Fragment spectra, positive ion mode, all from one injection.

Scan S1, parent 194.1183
56.965;2.8 58.066;12.0[C3H8N+] 69.070;2.7[C5H9+] 70.065;5.3[C4H8N+] 84.081;4.4[C5H10N+] 86.097;10.1[C5H12N+] 87.044;5.7[C4H7O2+] 89.060;4.8 107.049;3.7[C7H7O+] 108.081;8.5[C7H10N+] 129.102;2.9 135.044;41.5[C8H7O2+] 136.048;3.3 138.066;6.6 145.029;8.0 149.060;4.2[C9H9O2+] 153.055;4.4 163.039;2.3 170.973;2.7 175.119;2.6 177.054;13.2 194.118;100.0[precursor]
Result: Tentative composition C11H16NO2+. Eluted at 0.5 min.

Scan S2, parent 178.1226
55.935;1.5 58.066;18.0[C3H8N+] 59.073;1.7 72.081;1.1 73.029;1.7 84.081;1.5 86.096;1.6 91.054;11.6[C7H7+] 118.032;1.9 119.049;49.0[C8H7O+] 120.052;3.8 128.951;4.8 135.946;1.8 137.060;2.3 146.961;2.6 147.044;3.0 153.956;1.3 153.998;1.3 160.076;5.2 167.047;1.2 178.123;100.0[precursor]
Result: Composition C11H16NO+; not identified further. A better scan would help confirm this. Eluted at 0.5 min.
Structure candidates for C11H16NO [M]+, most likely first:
(2-formylphenyl)methyl-trimethylazanium, C[N+](C)(C)Cc1ccccc1C=O: 0.36
trimethyl(phenacyl)azanium, C[N+](C)(C)CC(=O)c1ccccc1: 0.21
other: 0.43

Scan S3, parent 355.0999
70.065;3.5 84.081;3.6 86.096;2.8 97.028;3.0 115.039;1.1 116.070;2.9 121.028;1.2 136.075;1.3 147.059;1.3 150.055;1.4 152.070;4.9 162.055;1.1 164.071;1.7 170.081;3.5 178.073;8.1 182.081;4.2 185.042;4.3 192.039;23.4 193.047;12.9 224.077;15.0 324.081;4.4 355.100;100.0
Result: Neutral losses: C6H10O5 to 193.047. Low-mass fragments fit 116.070 C5H10NO2+, 86.096 C5H12N+, 84.081 C5H10N+, 70.065 C4H8N+. Formula: undetermined. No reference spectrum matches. Eluted at 0.7 min.

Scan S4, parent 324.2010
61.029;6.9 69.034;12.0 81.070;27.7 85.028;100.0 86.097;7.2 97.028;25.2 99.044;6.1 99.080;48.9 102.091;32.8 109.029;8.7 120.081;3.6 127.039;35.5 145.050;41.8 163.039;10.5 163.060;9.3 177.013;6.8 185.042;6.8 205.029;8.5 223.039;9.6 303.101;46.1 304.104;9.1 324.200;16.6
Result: Low-mass fragments fit 109.029 C6H5O2+, 86.097 C5H12N+, 85.028 C4H5O2+, 81.070 C6H9+, 69.034 C4H5O+, 61.029 C2H5O2+. Formula: undetermined. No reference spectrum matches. Eluted at 0.8 min.

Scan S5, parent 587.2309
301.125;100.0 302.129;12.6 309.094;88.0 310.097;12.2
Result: Formula: undetermined. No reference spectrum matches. Eluted at 1.0 min.

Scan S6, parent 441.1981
61.029;4.1[C2H5O2+] 69.034;7.4[C4H5O+] 81.034;3.3 81.070;42.3[C6H9+] 82.073;3.1 85.028;100.0[C4H5O2+] 86.032;3.6 91.039;7.1[C3H7O3+] 97.028;25.8[C5H5O2+] 99.044;4.3[C5H7O2+] 99.080;71.7[C6H11O+] 100.084;4.3 109.028;8.2[C6H5O2+] 127.039;39.2[C6H7O3+] 145.049;60.6[C6H9O4+] 146.053;4.2 163.060;12.4[C6H11O5+] 168.054;6.3 217.091;3.3 240.075;4.6 279.142;5.8[C12H23O7+] 298.117;13.1
Result: Likely formula C18H32O12 ([M+H]+, ion C18H33O12+). Eluted at 1.0 min.

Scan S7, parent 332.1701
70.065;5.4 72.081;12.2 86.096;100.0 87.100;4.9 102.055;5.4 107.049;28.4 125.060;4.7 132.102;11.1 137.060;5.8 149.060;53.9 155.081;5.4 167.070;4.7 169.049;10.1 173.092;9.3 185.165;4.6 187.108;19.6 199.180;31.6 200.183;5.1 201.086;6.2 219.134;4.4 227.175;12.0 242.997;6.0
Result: Low-mass fragments fit 173.092 C7H13N2O3+, 102.055 C4H8NO2+, 86.096 C5H12N+, 72.081 C4H10N+, 70.065 C4H8N+. Formula: undetermined. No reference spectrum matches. Eluted at 1.0 min.

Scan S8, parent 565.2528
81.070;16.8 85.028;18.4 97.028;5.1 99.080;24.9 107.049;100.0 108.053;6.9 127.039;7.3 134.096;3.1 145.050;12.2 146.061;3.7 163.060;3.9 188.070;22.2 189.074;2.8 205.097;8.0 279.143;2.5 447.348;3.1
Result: Low-mass fragments fit 97.028 C5H5O2+, 85.028 C4H5O2+, 81.070 C6H9+. Formula: undetermined. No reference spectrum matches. Eluted at 1.0 min.

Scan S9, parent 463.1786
69.034;1.6[C4H5O+] 70.065;0.5 71.050;1.3[C4H7O+] 73.029;0.5 85.029;17.1[C4H5O2+] 86.096;0.8 91.039;0.6 97.028;4.5[C5H5O2+] 107.049;2.1[C7H7O+] 109.029;0.7[C6H5O2+] 123.044;5.9[C7H7O2+] 127.039;5.6[C6H7O3+] 129.055;0.7[C6H9O3+] 133.065;0.7[C9H9O+] 140.069;0.5 145.049;10.6[C6H9O4+] 163.060;1.4[C6H11O5+] 175.037;2.1 179.032;0.6 301.125;10.3[C12H22NaO7+] 302.129;1.5 463.179;100.0[precursor]
Result: Tentative composition C18H32NaO12+. Eluted at 1.1 min.

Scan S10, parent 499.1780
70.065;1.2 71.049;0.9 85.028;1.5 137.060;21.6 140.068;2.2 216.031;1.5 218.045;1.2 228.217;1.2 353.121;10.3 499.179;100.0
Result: Neutral losses: C6H10O4 to 353.121. Low-mass fragments fit 85.028 C4H5O2+, 70.065 C4H8N+. Formula: undetermined. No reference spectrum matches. Eluted at 1.1 min.

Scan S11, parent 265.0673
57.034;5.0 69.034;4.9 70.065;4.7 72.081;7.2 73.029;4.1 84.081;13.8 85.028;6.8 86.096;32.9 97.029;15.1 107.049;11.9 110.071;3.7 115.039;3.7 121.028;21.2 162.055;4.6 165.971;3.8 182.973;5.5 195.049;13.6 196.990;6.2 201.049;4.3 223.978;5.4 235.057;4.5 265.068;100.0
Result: Neutral losses: CH2O to 235.057. Low-mass fragments fit 115.039 C5H7O3+, 110.071 C5H8N3+, 97.029 C5H5O2+, 85.028 C4H5O2+, 73.029 C3H5O2+, 69.034 C4H5O+, 57.034 C3H5O+. Ranked ion formulas (unconfirmed): C9H17N2O3S2+, score 0.18. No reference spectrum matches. Eluted at 1.2 min.

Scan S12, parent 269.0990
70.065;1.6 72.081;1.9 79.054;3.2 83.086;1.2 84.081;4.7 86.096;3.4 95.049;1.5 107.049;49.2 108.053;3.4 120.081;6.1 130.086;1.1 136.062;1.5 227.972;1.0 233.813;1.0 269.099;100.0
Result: Low-mass fragments fit 120.081 C8H10N+, 79.054 C6H7+. Formula: undetermined. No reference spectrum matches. Eluted at 1.2 min.

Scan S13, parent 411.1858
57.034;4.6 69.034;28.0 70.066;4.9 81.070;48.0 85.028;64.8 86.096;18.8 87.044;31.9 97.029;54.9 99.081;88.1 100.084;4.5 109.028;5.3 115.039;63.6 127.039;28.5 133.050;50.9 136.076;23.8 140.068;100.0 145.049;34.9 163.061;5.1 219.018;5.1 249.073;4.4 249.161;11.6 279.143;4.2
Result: Low-mass fragments fit 115.039 C5H7O3+, 99.081 C6H11O+, 97.029 C5H5O2+, 87.044 C4H7O2+, 86.096 C5H12N+, 85.028 C4H5O2+, 81.070 C6H9+, 69.034 C4H5O+. Formula: undetermined. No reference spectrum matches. Eluted at 1.2 min.

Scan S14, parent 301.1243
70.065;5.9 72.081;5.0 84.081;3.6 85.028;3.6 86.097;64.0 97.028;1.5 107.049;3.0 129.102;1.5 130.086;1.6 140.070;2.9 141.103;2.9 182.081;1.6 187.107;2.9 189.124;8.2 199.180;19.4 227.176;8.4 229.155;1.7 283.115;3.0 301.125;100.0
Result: Low-mass fragments fit 86.097 C5H12N+, 85.028 C4H5O2+, 84.081 C5H10N+, 72.081 C4H10N+, 70.065 C4H8N+. Formula: undetermined. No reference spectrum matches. Eluted at 1.2 min.

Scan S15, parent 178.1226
55.935;2.2 58.066;20.4[C3H8N+ dimethyliminium] 59.073;1.6 73.029;1.2 88.969;1.1 91.054;10.9[C7H7+] 113.964;1.0 119.049;47.1[C8H7O+ (piece *CC(=O)c1ccccc1)] 120.052;4.3 128.951;5.2 135.945;2.1 145.028;1.1 146.961;3.0 147.044;3.2 153.956;1.3 155.975;1.7 178.123;100.0[precursor]
Result: Likely trimethyl(phenacyl)azanium, C[N+](C)(C)CC(=O)c1ccccc1 (C11H16NO, [M]+). Eluted at 1.3 min.
Structure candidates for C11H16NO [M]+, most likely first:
trimethyl(phenacyl)azanium, C[N+](C)(C)CC(=O)c1ccccc1: 0.76
other: 0.24

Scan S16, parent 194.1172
58.066;17.0[C3H8N+] 59.050;2.5[C3H7O+] 79.054;1.2 86.096;2.8[C5H12N+] 89.060;8.5 105.070;2.7[C8H9+] 107.049;4.4[C7H7O+] 117.033;1.8 133.065;2.9[C9H9O+] 133.086;1.2 135.044;51.4[C8H7O2+] 136.047;4.2 138.066;9.4 141.970;1.9 145.029;10.0 149.060;3.1[C9H9O2+] 161.060;3.2 163.039;2.4 170.973;3.4 177.055;14.0 194.118;100.0[precursor]
Result: Tentative composition C11H16NO2+. Eluted at 1.3 min.
Structure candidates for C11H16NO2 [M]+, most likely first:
(4-carboxyphenyl)methyl-trimethylazanium, C[N+](C)(C)Cc1ccc(C(=O)O)cc1: 0.16
other: 0.84

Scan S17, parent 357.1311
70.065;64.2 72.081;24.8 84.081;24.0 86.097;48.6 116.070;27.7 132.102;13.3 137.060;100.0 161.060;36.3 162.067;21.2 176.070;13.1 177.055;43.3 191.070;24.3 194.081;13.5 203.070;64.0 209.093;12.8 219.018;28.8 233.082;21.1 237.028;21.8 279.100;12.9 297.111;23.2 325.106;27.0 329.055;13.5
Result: Neutral losses: CH4O to 325.106, C2H4O2 to 297.111. Low-mass fragments fit 116.070 C5H10NO2+, 86.097 C5H12N+, 84.081 C5H10N+, 72.081 C4H10N+, 70.065 C4H8N+. Formula: undetermined. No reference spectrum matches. Eluted at 1.3 min.

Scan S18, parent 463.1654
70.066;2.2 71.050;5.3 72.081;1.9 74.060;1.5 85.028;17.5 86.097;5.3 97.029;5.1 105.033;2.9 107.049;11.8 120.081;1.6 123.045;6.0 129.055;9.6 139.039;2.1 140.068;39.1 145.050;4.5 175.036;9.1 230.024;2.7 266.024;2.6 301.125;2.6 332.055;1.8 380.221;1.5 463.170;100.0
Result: Low-mass fragments fit 123.045 C7H7O2+, 97.029 C5H5O2+, 86.097 C5H12N+, 85.028 C4H5O2+, 71.050 C4H7O+, 70.066 C4H8N+. Formula: undetermined. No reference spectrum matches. Eluted at 1.4 min.

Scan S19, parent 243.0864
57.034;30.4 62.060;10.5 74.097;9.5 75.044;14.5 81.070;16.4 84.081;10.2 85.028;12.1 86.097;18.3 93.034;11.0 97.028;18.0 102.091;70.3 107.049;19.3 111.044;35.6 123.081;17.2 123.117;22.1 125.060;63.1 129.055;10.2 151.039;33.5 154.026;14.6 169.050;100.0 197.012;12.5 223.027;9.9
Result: Neutral losses: C5H8O4 to 111.044, C6H10O4 to 97.028. Low-mass fragments fit 129.055 C6H9O3+, 123.081 C8H11O+, 97.028 C5H5O2+, 93.034 C6H5O+, 85.028 C4H5O2+, 84.081 C5H10N+, 81.070 C6H9+, 75.044 C3H7O2+, 62.060 C2H8NO+, 57.034 C3H5O+. Formula: undetermined. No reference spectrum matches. Eluted at 1.4 min.

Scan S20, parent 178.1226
55.935;1.3 58.066;19.7[C3H8N+ dimethyliminium] 59.073;1.8 88.968;1.0 91.054;9.8[C7H7+] 119.049;44.2[C8H7O+ (piece *CC(=O)c1ccccc1)] 120.052;3.9 128.951;3.7 135.945;1.4 145.028;1.0 146.961;2.5 153.956;1.0 155.975;1.0 178.123;100.0[precursor]
Result: Likely trimethyl(phenacyl)azanium, C[N+](C)(C)CC(=O)c1ccccc1 (C11H16NO, [M]+). A better scan would help confirm this. Eluted at 1.5 min.
Structure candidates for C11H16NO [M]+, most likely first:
trimethyl(phenacyl)azanium, C[N+](C)(C)CC(=O)c1ccccc1: 0.72
other: 0.28

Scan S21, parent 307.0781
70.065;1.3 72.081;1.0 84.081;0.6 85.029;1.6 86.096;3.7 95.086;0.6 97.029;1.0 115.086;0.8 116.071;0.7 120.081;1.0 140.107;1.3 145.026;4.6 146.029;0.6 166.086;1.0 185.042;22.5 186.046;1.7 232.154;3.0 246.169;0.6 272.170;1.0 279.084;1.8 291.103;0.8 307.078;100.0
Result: Neutral losses: C6H10O5 to 145.026. Low-mass fragments fit 86.096 C5H12N+, 85.029 C4H5O2+, 70.065 C4H8N+. Formula: undetermined. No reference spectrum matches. Eluted at 1.5 min.

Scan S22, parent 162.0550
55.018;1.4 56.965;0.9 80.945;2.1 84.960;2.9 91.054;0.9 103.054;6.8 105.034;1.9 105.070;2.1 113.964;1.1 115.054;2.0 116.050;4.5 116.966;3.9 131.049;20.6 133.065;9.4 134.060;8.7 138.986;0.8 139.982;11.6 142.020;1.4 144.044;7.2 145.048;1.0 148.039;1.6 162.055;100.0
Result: Tentative composition C9H8NO2+. Eluted at 1.5 min.

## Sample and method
Organism: Mus musculus
Instrument: Q Exactive
Preparation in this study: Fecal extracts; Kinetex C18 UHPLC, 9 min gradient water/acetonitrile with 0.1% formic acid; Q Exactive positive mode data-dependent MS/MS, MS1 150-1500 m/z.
Strain: C57BL/6N
Method: C18 UHPLC, Q Exactive, positive mode
Material: feces
Data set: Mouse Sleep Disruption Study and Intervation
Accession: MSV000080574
